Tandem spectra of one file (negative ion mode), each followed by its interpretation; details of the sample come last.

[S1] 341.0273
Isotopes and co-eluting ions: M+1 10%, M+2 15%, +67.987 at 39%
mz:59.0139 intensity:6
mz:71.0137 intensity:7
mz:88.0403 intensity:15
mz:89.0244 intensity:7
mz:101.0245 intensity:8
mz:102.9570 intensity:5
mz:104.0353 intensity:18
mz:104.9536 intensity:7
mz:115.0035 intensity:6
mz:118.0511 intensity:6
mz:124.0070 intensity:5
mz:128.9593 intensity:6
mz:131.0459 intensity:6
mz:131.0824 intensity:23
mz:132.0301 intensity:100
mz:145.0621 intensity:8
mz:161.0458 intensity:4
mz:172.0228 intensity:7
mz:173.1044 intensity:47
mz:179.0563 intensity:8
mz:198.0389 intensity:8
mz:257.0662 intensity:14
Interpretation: No formula scored well. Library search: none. Retention time: 45 s. Collision energy 30.

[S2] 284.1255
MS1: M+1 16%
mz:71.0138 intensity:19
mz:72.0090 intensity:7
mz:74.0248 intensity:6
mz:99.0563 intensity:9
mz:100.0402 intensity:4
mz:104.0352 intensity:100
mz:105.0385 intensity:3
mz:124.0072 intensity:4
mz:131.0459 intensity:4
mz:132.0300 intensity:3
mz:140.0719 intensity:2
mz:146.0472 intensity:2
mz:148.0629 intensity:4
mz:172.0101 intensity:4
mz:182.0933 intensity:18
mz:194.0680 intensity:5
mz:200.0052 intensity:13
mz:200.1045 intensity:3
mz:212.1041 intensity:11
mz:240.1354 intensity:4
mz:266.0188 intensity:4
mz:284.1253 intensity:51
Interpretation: Best ion formula, uncertain: C12H18N3O5-. Another ion of the same compound would help confirm this. Confidence 0.87. Retention time: 45 s. Collision energy 30.
Peak assignments: 284.1253 C12H18N3O5- (precursor); 240.1354 C11H18N3O3- (loss of CO2); 212.1041 C9H14N3O3- (loss of C3H4O2); 182.0933 C8H12N3O2-; 104.0352 C3H6NO3-; 99.0563 C4H7N2O-; 74.0248 C2H4NO2-; 72.0090 C2H2NO2-; 71.0138 C3H3O2-

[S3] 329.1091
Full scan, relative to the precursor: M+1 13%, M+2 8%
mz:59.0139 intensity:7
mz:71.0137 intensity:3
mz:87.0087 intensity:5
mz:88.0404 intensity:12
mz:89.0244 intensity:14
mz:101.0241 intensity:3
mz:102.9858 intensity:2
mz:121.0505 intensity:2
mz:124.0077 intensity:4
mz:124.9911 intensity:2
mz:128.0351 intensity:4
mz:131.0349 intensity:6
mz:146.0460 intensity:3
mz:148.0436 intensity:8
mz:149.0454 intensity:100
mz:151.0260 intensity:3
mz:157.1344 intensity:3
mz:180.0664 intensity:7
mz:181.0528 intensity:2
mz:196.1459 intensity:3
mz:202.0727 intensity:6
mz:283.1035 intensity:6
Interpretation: Best ion formula, uncertain: C11H21O11-. Confidence 0.79. Retention time: 53 s. Collision energy 30.
Peak assignments: 283.1035 C10H19O9- (loss of CH2O2); 149.0454 C5H9O5-; 131.0349 C5H7O4-; 89.0244 C3H5O3-; 87.0087 C3H3O3-; 59.0139 C2H3O2-

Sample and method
MS platform: Thermo Scientific Q Exactive Plus
